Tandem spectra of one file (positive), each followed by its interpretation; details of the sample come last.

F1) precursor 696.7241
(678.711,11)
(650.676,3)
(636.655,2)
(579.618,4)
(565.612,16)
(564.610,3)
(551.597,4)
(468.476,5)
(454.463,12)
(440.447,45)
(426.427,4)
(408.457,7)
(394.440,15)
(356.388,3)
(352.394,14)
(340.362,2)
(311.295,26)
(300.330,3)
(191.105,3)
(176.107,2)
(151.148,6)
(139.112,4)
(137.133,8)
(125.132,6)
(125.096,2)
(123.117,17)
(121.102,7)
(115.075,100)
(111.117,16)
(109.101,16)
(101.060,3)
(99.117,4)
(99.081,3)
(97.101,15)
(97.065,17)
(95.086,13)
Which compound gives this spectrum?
Losses from the precursor: H2O to 678.711. Formula candidates: C45H94NO3+ 0.70. If right, neutral C45H93NO3, [M+H]+. Under C45H94NO3+: assigned ions: 678.711 C45H92NO2+, 468.476 C30H62NO2+, 454.463 C29H60NO2+, 440.447 C28H58NO2+, 408.457 C28H58N+, 394.440 C27H56N+, 352.394 C24H50N+, 311.295 C20H39O2+, 151.148 C11H19+, 139.112 C9H15O+, 137.133 C10H17+, 125.132 C9H17+, 123.117 C9H15+, 121.102 C9H13+, 115.075 C6H11O2+, 111.117 C8H15+, 109.101 C8H13+, 97.101 C7H13+, 97.065 C6H9O+, 95.086 C7H11+. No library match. It comes off at 67.7 min.

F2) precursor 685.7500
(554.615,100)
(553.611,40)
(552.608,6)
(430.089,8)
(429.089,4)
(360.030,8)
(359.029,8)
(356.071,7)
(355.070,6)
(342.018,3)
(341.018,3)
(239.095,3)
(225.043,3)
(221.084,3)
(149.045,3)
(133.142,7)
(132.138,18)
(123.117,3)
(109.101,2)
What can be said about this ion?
Reads as inorganic or metal-containing ion. A better scan would help confirm this. It comes off at 67.8 min.

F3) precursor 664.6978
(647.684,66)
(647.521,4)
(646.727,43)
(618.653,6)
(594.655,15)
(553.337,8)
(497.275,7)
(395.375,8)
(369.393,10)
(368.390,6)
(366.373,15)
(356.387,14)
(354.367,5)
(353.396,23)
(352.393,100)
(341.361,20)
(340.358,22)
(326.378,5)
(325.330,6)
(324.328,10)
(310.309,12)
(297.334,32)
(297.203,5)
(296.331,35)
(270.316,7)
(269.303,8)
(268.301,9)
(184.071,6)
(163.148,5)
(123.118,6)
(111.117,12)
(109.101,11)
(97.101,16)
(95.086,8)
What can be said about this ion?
Best ion formula, uncertain: C44H90NO2+. A better scan would help confirm this. It comes off at 68.0 min.
Assigned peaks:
- 618.653 C42H84NO+ loss of C2H6O
- 594.655 C40H84NO+ loss of C4H6O
- 368.390 C24H50NO+
- 366.373 C24H48NO+
- 356.387 C23H50NO+
- 352.393 C24H50N+
- 340.358 C22H46NO+
- 326.378 C22H48N+
- 324.328 C21H42NO+
- 310.309 C20H40NO+
- 296.331 C20H42N+
- 270.316 C18H40N+
- 268.301 C18H38N+
- 163.148 C12H19+
- 123.118 C9H15+
- 111.117 C8H15+
- 109.101 C8H13+
- 97.101 C7H13+
- 95.086 C7H11+

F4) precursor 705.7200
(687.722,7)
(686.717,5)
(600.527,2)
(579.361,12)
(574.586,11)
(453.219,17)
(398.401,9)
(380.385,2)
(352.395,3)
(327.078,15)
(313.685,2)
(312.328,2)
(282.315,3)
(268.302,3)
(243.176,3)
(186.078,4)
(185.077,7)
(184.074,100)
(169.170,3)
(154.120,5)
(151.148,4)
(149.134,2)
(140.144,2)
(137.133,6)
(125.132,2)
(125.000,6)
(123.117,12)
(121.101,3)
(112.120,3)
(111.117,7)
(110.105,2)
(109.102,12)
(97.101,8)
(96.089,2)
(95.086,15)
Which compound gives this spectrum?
Low-mass fragments fit 111.117 C8H15+, 109.102 C8H13+, 97.101 C7H13+, 95.086 C7H11+. Formula: undetermined. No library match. It comes off at 68.2 min.

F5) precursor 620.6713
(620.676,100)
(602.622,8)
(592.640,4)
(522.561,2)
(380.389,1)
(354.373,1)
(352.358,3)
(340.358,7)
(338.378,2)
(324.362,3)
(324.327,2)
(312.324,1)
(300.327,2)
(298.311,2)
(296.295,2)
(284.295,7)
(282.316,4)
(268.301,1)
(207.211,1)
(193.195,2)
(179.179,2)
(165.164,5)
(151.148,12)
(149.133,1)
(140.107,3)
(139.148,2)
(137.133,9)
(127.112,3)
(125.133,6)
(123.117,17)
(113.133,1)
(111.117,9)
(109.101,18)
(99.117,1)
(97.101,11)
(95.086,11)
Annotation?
C42H86NO+; most likely C42H85NO as [M+H]+. No structure assigned. It comes off at 68.2 min.
Assigned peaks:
- 620.676 precursor
- 592.640 C40H82NO+ loss of C2H4
- 522.561 C35H72NO+ loss of C7H14
- 380.389 C25H50NO+
- 354.373 C23H48NO+
- 352.358 C23H46NO+
- 340.358 C22H46NO+
- 338.378 C23H48N+
- 324.362 C22H46N+
- 324.327 C21H42NO+
- 312.324 C20H42NO+
- 300.327 C19H42NO+
- 298.311 C19H40NO+
- 296.295 C19H38NO+
- 284.295 C18H38NO+
- 282.316 C19H40N+
- 268.301 C18H38N+
- 207.211 C15H27+
- 193.195 C14H25+
- 179.179 C13H23+
- 165.164 C12H21+
- 151.148 C11H19+
- 149.133 C11H17+
- 139.148 C10H19+
- 137.133 C10H17+
- 127.112 C8H15O+
- 125.133 C9H17+
- 123.117 C9H15+
- 113.133 C8H17+
- 111.117 C8H15+
- 109.101 C8H13+
- 99.117 C7H15+
- 97.101 C7H13+
- 95.086 C7H11+
Ranked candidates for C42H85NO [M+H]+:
- N-icosyldocosanamide, CCCCCCCCCCCCCCCCCCCCCC(=O)NCCCCCCCCCCCCCCCCCCCC 11%
- N-tetracosyloctadecanamide, CCCCCCCCCCCCCCCCCCCCCCCCNC(=O)CCCCCCCCCCCCCCCCC 11%
- none of these 78%

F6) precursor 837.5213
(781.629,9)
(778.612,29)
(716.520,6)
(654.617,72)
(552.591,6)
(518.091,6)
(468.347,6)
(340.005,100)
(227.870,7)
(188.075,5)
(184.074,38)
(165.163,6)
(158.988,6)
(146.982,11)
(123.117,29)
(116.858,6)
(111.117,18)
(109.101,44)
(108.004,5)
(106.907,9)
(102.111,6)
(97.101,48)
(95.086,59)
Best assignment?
Low-mass fragments fit 111.117 C8H15+, 109.101 C8H13+, 97.101 C7H13+, 95.086 C7H11+. Formula: undetermined. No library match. It comes off at 68.2 min.

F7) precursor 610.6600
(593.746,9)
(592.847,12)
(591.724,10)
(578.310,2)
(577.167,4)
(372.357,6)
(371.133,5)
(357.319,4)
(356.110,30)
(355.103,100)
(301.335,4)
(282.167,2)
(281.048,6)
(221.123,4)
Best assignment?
Reads as siloxane background ion. A better scan would help confirm this. It comes off at 68.3 min.

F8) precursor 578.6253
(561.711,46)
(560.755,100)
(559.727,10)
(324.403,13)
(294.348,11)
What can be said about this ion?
Composition C39H80NO+; not identified further. A better scan would help confirm this. It comes off at 68.4 min.

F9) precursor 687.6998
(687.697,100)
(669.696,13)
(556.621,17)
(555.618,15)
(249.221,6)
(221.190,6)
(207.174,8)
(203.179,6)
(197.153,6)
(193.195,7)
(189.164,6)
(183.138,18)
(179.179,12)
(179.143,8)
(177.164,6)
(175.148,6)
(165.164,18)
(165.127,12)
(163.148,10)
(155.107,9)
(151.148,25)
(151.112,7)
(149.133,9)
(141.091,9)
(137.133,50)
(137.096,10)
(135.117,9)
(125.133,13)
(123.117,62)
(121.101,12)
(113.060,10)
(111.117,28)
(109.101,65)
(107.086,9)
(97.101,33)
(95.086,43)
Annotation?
Formula candidates: C47H91O2+ 0.51. Under C47H91O2+: fragment formulas: 669.696 C47H89O+, 249.221 C17H29O+, 221.190 C15H25O+, 207.174 C14H23O+, 203.179 C15H23+, 197.153 C12H21O2+, 193.195 C14H25+, 189.164 C14H21+, 183.138 C11H19O2+, 179.179 C13H23+, 179.143 C12H19O+, 177.164 C13H21+, 175.148 C13H19+, 165.164 C12H21+, 165.127 C11H17O+, 163.148 C12H19+, 155.107 C9H15O2+, 151.148 C11H19+, 151.112 C10H15O+, 149.133 C11H17+, 141.091 C8H13O2+, 137.133 C10H17+, 137.096 C9H13O+, 135.117 C10H15+, 125.133 C9H17+, 123.117 C9H15+, 121.101 C9H13+, 113.060 C6H9O2+, 111.117 C8H15+, 109.101 C8H13+, 107.086 C8H11+, 97.101 C7H13+, 95.086 C7H11+. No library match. It comes off at 68.4 min.

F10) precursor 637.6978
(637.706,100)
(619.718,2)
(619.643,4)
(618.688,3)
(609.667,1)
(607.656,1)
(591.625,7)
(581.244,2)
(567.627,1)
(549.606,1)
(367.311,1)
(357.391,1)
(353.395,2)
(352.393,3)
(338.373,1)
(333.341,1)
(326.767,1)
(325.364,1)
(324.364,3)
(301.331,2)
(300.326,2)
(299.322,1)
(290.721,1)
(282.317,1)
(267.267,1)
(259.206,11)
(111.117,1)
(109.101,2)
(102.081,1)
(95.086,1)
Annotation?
Low-mass fragments fit 111.117 C8H15+, 109.101 C8H13+, 95.086 C7H11+. Formula: undetermined. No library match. It comes off at 68.4 min.

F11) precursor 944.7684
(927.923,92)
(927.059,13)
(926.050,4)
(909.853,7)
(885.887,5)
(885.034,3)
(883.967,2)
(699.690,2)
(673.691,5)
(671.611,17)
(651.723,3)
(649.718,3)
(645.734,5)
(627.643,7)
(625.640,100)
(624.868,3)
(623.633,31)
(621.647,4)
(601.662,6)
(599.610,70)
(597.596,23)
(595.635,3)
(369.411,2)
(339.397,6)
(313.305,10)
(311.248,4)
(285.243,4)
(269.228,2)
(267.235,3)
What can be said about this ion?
Best ion formula, uncertain: C61H102NO6+. Class: Glycerolipids. It comes off at 68.7 min.
Assigned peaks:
- 673.691 C46H89O2+
- 671.611 C48H79O+
- 645.734 C46H93+
- 623.633 C41H83O3+
- 601.662 C43H85+
- 599.610 C42H79O+
- 597.596 C42H77O+
- 339.397 C24H51+

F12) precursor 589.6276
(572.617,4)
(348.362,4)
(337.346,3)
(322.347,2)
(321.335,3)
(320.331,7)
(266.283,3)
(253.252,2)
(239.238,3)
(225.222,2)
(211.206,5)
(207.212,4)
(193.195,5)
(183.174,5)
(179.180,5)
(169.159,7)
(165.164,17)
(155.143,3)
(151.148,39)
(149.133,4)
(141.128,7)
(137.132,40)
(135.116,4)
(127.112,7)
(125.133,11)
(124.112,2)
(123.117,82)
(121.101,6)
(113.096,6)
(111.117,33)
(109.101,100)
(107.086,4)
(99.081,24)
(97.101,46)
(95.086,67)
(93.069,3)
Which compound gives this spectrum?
Best ion formula, uncertain: C41H81O+. It comes off at 68.7 min.
Assigned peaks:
- 211.206 C14H27O+
- 193.195 C14H25+
- 183.174 C12H23O+
- 179.180 C13H23+
- 169.159 C11H21O+
- 165.164 C12H21+
- 151.148 C11H19+
- 141.128 C9H17O+
- 137.132 C10H17+
- 127.112 C8H15O+
- 125.133 C9H17+
- 123.117 C9H15+
- 121.101 C9H13+
- 113.096 C7H13O+
- 111.117 C8H15+
- 109.101 C8H13+
- 99.081 C6H11O+
- 97.101 C7H13+
- 95.086 C7H11+

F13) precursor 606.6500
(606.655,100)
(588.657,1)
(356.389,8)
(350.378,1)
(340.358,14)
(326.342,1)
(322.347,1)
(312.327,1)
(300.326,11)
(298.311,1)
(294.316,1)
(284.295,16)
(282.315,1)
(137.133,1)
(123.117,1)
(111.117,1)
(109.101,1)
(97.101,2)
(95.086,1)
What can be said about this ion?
Low-mass fragments fit 123.117 C9H15+, 111.117 C8H15+, 109.101 C8H13+, 97.101 C7H13+, 95.086 C7H11+. Formula candidates: C41H84NO+ 0.49. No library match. It comes off at 68.7 min.

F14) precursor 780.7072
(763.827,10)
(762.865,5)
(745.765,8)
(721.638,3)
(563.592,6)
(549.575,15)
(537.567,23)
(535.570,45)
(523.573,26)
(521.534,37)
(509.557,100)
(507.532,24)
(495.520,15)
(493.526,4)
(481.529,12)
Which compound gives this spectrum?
Composition C48H94NO6+; not identified further. Class: Glycerolipids. A better scan would help confirm this. It comes off at 68.7 min.
Assigned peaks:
- 521.534 C35H69O2+

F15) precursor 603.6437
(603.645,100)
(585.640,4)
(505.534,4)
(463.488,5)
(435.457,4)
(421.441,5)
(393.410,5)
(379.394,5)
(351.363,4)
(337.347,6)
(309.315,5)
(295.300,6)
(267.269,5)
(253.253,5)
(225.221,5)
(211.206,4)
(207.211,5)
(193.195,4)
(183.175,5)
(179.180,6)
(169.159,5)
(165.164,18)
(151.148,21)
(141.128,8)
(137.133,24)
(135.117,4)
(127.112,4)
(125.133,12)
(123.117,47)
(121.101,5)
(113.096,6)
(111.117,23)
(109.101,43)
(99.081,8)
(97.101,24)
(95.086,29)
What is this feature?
Best ion formula, uncertain: C42H83O+. It comes off at 68.8 min.
Assigned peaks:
- 603.645 precursor
- 585.640 C42H81+ loss of H2O
- 505.534 C35H69O+ loss of C7H14
- 463.488 C32H63O+ loss of C10H20
- 435.457 C30H59O+ loss of C12H24
- 421.441 C29H57O+ loss of C13H26
- 393.410 C27H53O+
- 379.394 C26H51O+
- 351.363 C24H47O+
- 337.347 C23H45O+
- 309.315 C21H41O+
- 295.300 C20H39O+
- 267.269 C18H35O+
- 253.253 C17H33O+
- 225.221 C15H29O+
- 211.206 C14H27O+
- 207.211 C15H27+
- 193.195 C14H25+
- 183.175 C12H23O+
- 179.180 C13H23+
- 169.159 C11H21O+
- 165.164 C12H21+
- 151.148 C11H19+
- 141.128 C9H17O+
- 137.133 C10H17+
- 135.117 C10H15+
- 127.112 C8H15O+
- 125.133 C9H17+
- 123.117 C9H15+
- 121.101 C9H13+
- 113.096 C7H13O+
- 111.117 C8H15+
- 109.101 C8H13+
- 99.081 C6H11O+
- 97.101 C7H13+
- 95.086 C7H11+

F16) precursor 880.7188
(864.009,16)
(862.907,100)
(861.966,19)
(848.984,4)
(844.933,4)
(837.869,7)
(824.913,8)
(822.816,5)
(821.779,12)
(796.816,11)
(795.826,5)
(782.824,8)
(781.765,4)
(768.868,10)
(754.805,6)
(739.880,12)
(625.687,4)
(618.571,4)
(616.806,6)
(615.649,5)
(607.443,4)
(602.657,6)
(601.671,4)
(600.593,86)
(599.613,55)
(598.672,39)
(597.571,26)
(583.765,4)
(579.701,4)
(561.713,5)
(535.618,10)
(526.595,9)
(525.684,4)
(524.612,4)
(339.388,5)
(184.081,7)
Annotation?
Composition C52H99NO7P+; not identified further. A better scan would help confirm this. It comes off at 68.9 min.

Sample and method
Source: Homo sapiens
Acquired on: LTQ Orbitrap Velos
Study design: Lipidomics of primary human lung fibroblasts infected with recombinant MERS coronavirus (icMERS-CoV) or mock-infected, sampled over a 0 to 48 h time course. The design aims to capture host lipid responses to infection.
Material: primary lung fibroblasts
Method: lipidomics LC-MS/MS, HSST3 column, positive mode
Treatment: icMERS-CoV infection
Time: 12 h
Title: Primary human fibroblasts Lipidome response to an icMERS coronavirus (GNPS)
